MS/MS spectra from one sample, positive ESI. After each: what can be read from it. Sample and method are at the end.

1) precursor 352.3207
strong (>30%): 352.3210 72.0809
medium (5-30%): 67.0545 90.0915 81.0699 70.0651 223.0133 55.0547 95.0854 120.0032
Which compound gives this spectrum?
Tentatively 2-(dimethylamino)ethyl (9Z,12Z)-octadeca-9,12-dienoate, CCCCCC=CCC=CCCCCCCCC(=O)OCCN(C)C or a related isomer (C22H41NO2, [M+H]+). The spectrum may be mixed. It comes off at 699 s. Collision energy 53.
Chance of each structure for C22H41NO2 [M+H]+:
  2-(dimethylamino)ethyl (9Z,12Z)-octadeca-9,12-dienoate, CCCCCC=CCC=CCCCCCCCC(=O)OCCN(C)C: 0.55
  N-(1-hydroxybutan-2-yl)octadeca-9,12-dienamide, CCCCCC=CCC=CCCCCCCCC(=O)NC(CC)CO: 0.05
  other: 0.40
Peaks:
  55.0547 = C4H7+
  67.0545 = C5H7+
  70.0651 = C4H8N+
  72.0809 = C4H10N+
  81.0699 = C6H9+
  90.0915 = C4H12NO+
  95.0854 = C7H11+
  352.3210 = precursor

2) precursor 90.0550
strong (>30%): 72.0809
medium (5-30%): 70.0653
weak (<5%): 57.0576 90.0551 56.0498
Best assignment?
Composition C3H8NO2+; not identified further. Much of the strong signal is not assigned to this ion. It comes off at 699 s. Collision energy 53.

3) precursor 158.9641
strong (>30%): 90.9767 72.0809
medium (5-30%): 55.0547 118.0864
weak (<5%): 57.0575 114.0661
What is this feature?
No annotation. It comes off at 702 s. Collision energy 53.

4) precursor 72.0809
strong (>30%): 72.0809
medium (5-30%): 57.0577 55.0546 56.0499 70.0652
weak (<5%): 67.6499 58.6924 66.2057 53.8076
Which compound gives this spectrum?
Composition C4H10N+; not identified further. It comes off at 700 s. Collision energy 53.
Peaks:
  55.0546 = C4H7+
  56.0499 = C3H6N+
  72.0809 = precursor

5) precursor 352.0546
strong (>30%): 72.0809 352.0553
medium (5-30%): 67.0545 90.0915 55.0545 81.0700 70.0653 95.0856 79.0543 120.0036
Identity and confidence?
Unassigned. It comes off at 699 s. Collision energy 53.

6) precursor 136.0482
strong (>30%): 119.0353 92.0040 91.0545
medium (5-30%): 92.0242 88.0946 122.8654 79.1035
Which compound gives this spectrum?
Composition C4H7N3NaO+; not identified further. Another ion of the same compound would help confirm this. It comes off at 699 s. Collision energy 53.

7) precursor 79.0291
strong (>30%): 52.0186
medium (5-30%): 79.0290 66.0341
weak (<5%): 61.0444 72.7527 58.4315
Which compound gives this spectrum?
Ion C4H3N2+, likely [M+H]+ of C4H2N2; structure open. It comes off at 700 s. Collision energy 53.
Chance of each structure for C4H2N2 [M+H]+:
  fumaronitrile, N#CC=CC#N: 0.12
  2,6-diazabicyclo[2.2.0]hexa-1(6),2,4-triene, c1nc2ncc1-2: 0.03
  other: 0.85
Peaks:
  52.0186 = C3H2N+
  79.0290 = precursor

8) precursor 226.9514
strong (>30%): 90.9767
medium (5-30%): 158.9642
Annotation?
Reads as salt cluster ion (C3HO4F3Na3+). It comes off at 702 s. Collision energy 53.

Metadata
Instrument: Thermo Q Exactive Orbitrap
Study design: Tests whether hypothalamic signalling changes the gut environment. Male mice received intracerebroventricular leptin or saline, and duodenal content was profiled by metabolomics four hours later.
Run type: pooled QC
This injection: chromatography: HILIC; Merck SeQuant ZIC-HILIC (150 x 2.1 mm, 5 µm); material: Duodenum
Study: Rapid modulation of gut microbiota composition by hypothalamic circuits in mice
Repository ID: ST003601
